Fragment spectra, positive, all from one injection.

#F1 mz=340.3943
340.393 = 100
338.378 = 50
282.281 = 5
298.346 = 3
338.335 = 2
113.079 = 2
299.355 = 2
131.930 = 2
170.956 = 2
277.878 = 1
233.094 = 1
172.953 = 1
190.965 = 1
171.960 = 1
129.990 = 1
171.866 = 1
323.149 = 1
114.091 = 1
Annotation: Best ion formula, uncertain: C23H50N+. Retention 445 s.

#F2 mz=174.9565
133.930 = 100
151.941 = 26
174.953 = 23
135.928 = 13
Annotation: Reads as inorganic or metal-containing ion. Retention 379 s.

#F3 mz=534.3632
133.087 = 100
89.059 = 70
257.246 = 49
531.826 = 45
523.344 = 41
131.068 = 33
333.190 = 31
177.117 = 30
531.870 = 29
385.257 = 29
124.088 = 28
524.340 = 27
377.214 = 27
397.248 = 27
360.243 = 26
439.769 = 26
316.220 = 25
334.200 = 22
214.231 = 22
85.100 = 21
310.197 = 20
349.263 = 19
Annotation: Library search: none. No confident formula. Small ions: 89.059 C4H9O2+, 85.100 C6H13+. Possible markers: 89.059 (polyethylene glycol unit). Retention 391 s.

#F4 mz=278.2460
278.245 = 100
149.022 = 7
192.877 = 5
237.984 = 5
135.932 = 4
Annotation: Best ion formula, uncertain: C16H33NNaO+. This ion alone may not settle the call. Retention 425 s.

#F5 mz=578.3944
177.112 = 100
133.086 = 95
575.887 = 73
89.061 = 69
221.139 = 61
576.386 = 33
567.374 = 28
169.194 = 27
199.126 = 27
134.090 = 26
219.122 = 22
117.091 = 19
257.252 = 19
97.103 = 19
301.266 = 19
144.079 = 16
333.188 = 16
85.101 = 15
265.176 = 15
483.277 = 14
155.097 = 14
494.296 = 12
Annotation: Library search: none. No confident formula. Small ions: 169.194 C12H25+, 97.103 C7H13+, 89.061 C4H9O2+, 85.101 C6H13+. Possible markers: 89.061 (polyethylene glycol unit). Retention 388 s.

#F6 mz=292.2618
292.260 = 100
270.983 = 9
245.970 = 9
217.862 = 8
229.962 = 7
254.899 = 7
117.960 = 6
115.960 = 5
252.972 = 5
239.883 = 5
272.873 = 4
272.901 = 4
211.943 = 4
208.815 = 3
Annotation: Best ion formula, uncertain: C17H35NNaO+. This ion alone may not settle the call. Retention 439 s.

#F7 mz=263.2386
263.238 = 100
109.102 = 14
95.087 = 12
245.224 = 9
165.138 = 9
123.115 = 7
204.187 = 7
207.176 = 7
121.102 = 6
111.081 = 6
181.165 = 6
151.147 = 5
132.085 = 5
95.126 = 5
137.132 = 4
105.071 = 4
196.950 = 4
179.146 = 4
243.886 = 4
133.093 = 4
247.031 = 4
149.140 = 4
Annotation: Best ion formula, uncertain: C18H31O+. May be an in-source fragment. Retention 416 s.

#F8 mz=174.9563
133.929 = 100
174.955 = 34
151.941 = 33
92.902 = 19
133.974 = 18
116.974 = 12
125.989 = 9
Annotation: Reads as inorganic or metal-containing ion. Retention 410 s.

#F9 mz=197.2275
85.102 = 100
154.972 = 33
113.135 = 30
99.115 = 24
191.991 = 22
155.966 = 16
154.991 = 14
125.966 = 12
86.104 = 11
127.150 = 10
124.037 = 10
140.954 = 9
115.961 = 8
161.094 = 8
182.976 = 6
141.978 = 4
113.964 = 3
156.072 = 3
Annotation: Ion formula C14H29+; adduct and structure open. This scan alone may not settle the call. Some main peaks are unassigned, so the spectrum may be mixed. Retention 442 s.

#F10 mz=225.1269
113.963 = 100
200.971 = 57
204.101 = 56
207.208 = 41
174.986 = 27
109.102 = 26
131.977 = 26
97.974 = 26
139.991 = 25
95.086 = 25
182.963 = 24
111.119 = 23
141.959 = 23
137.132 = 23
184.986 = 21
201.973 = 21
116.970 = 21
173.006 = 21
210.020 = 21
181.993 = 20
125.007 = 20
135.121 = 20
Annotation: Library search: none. No confident formula. Small ions: 109.102 C8H13+, 95.086 C7H11+. Retention 457 s.

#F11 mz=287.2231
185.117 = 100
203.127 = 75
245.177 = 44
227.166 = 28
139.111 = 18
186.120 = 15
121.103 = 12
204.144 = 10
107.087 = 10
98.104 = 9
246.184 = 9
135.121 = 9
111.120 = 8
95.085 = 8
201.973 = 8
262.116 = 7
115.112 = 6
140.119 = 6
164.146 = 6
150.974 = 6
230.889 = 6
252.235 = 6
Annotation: [M+H]+ of C16H30O4; a weak lead is Diisopropyl sebacate, CC(C)OC(=O)CCCCCCCCC(=O)OC(C)C or something close to it. Class: Fatty Acyls. Retention 402 s.
Annotated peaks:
  m/z 95.085 C7H11+
  m/z 107.087 C8H11+
  m/z 115.112 C7H15O+
  m/z 139.111 C9H15O+
  m/z 185.117 C10H17O3+
  m/z 203.127 C10H19O4+ loss of C6H12
  m/z 227.166 C13H23O3+ loss of C3H8O
  m/z 245.177 C13H25O4+ loss of C3H6
Chance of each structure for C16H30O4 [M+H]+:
  Diisopropyl sebacate, CC(C)OC(=O)CCCCCCCCC(=O)OC(C)C: 0.43
  none of these: 0.57

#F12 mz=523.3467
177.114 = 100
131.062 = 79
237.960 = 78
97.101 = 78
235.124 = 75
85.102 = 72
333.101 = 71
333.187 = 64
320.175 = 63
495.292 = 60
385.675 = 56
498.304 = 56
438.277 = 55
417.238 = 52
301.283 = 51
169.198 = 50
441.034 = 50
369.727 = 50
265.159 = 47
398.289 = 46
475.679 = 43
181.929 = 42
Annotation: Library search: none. No confident formula. Small ions: 97.101 C7H13+, 85.102 C6H13+. Retention 392 s.

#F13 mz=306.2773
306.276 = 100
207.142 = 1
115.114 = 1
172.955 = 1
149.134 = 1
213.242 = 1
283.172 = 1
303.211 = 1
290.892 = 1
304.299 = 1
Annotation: Best ion formula, uncertain: C18H37NNaO+. This ion alone may not settle the call. Retention 464 s.

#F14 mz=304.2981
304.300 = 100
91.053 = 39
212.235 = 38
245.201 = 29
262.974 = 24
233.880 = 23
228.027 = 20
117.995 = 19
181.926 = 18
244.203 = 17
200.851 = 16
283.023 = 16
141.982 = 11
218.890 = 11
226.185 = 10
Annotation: Best ion formula, uncertain: C21H38N+. Retention 408 s.

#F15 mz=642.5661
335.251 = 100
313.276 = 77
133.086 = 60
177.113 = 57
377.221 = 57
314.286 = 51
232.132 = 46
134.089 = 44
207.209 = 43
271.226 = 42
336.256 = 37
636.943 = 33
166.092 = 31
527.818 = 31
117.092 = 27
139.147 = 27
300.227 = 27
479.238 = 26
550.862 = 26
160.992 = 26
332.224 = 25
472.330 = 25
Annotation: Best ion formula, uncertain: C38H76NO6+. This scan alone may not settle the call. Some main peaks are unassigned, so the spectrum may be mixed. Retention 456 s.

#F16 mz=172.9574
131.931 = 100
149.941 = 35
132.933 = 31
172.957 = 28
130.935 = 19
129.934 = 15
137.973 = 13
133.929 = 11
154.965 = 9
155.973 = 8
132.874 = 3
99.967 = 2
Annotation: Reads as inorganic or metal-containing ion. Retention 437 s.

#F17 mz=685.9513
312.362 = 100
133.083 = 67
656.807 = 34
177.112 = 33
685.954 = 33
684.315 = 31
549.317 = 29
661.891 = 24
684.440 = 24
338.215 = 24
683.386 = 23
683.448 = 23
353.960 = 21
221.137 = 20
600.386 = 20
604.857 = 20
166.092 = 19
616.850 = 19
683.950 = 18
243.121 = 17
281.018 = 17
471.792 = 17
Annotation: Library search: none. No confident formula. Retention 387 s.

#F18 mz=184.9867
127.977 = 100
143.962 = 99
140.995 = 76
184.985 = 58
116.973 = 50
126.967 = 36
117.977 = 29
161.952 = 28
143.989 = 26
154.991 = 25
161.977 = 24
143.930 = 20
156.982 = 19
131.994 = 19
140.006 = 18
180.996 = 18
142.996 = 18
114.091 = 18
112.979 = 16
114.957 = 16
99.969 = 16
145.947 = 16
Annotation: Reads as inorganic or metal-containing ion. This scan alone may not settle the call. Retention 410 s.

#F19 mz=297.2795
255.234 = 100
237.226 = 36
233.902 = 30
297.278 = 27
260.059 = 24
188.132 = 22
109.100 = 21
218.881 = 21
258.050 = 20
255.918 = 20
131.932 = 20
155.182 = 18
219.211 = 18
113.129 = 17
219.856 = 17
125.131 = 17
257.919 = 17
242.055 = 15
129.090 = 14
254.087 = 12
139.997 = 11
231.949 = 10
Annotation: Best ion formula, uncertain: C19H37O2+. Some main peaks are unassigned, so the spectrum may be mixed. Retention 440 s.

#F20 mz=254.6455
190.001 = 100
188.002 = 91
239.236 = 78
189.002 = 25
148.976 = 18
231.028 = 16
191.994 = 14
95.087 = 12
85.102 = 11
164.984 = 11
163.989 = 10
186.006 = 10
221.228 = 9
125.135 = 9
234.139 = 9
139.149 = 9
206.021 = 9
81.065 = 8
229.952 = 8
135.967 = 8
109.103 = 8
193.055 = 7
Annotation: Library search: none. No confident formula. Retention 435 s.

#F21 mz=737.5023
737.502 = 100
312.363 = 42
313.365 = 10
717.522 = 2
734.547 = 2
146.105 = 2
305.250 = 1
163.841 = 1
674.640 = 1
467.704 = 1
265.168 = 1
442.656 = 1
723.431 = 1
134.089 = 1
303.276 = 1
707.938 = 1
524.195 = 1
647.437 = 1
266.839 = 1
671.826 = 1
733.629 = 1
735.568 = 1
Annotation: Best ion formula, uncertain: C36H74NaO13+. This ion alone may not settle the call. Retention 397 s.

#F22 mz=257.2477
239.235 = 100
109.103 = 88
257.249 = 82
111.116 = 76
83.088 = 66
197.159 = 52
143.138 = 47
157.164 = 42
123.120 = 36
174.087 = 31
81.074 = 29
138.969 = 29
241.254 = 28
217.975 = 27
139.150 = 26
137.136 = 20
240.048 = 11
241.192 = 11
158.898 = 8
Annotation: Best ion formula, uncertain: C16H33O2+. Retention 379 s.

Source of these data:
MS platform: maXis
Preparation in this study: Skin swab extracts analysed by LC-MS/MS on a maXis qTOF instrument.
Run details: material: Aveeno body product (lotion); run type: standard
Title: skin swabs
Accession: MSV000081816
